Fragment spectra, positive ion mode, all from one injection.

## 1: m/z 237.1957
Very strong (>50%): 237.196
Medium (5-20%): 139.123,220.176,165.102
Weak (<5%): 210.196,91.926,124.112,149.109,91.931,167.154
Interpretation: Best ion formula, uncertain: C14H25N2O+. This scan alone may not settle the call. Observed at 220 s.

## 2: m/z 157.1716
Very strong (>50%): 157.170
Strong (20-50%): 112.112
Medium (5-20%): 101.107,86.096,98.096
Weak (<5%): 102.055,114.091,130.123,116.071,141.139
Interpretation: Small ions: 112.112 C7H14N+, 101.107 C5H13N2+, 98.096 C6H12N+, 86.096 C5H12N+. Commonly read as 86.096 (leucine or isoleucine immonium), though other structures fit. Observed at 221 s.

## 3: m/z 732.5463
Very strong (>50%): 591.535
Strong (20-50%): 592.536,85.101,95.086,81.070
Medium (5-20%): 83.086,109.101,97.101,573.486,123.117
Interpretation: Best ion formula, uncertain: C36H78NO13+. The call may need more than this one scan. Observed at 223 s.

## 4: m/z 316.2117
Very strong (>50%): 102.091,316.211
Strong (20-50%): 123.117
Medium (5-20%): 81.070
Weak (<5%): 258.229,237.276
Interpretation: Fragment formulas: 123.117 C9H15+, 102.091 C5H12NO+, 81.070 C6H9+. C16H30NO5+; most likely C16H29NO5 as [M+H]+. No structure assigned. Likely class: Fatty Acyls. Observed at 225 s.
Ranked candidates for C16H29NO5 [M+H]+: 0.11 COC(=O)CCC(=O)OCCN1C(C)(C)CC(O)CC1(C)C; 0.03 CC1(C)CC(OC(=O)CCCC(=O)O)CC(C)(C)N1CCO (in silico); 0.03 COC(=O)CCC(=O)OC1CC(C)(C)N(CCO)C(C)(C)C1 (in silico); 0.83 other

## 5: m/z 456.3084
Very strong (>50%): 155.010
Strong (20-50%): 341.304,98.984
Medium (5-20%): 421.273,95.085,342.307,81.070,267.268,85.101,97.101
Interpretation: Probably LPA 18:0, C21H43O7P, as [M+NH4]+. Observed at 240 s.

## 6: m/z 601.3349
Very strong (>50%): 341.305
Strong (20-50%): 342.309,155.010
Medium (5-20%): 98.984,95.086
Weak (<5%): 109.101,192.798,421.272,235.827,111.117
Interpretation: Fragment formulas: 341.305 C21H41O3+, 155.010 C3H8O5P+. Probably LPI 18:0, C27H53O12P, as [M+H]+. Observed at 243 s.

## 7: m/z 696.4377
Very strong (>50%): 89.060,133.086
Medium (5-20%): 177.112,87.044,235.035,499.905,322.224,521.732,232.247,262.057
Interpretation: Fragments: 177.112 C8H17O4+, 133.086 C6H13O3+, 89.060 C4H9O2+, 87.044 C4H7O2+. Likely HO-PEG15-OH, OCCOCCOCCOCCOCCOCCOCCOCCOCCOCCOCCOCCOCCOCCOCCO (C30H62O16, [M+NH4]+). Likely class: Organooxygen compounds. Observed at 245 s.
Ranked candidates for C30H62O16 [M+NH4]+: 0.87 HO-PEG15-OH, OCCOCCOCCOCCOCCOCCOCCOCCOCCOCCOCCOCCOCCOCCOCCO; 0.13 other

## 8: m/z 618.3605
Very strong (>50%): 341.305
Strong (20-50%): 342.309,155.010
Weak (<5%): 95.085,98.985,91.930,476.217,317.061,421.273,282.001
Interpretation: Fragments: 341.305 C21H41O3+, 155.010 C3H8O5P+, 98.985 H4O4P+, 95.085 C7H11+. Probably LPI 18:0, C27H53O12P, as [M+NH4]+. Observed at 253 s.

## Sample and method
Organism: Homo sapiens
Mass spectrometer: Q Exactive
Material: sputum
Method: HILIC positive DDA Q Exactive
Extract: methanol, then water/methanol 4:1
Treatment: tobramycin
Clinical group: cystic fibrosis
Data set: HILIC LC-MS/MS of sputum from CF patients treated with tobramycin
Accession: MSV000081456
